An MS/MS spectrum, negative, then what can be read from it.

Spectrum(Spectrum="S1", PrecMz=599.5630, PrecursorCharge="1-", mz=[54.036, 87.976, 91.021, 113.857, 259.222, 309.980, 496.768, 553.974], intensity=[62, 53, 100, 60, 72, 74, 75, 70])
Likely inorganic or metal-containing ion. RT 21.8 min. CE 30.

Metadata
Mass spectrometer: Thermo Q Exactive HF-X Orbitrap
Method: reversed phase C30, polarity switching
Run type: pooled QC
Sample metadata: sec fraction: QC Pool; material: Blood (plasma); chromatography: Reversed phase; Thermo Accucore C30 (150 x 2.1 mm, 2.6 µm); sample source: Plasma VLDL Fraction
Dataset: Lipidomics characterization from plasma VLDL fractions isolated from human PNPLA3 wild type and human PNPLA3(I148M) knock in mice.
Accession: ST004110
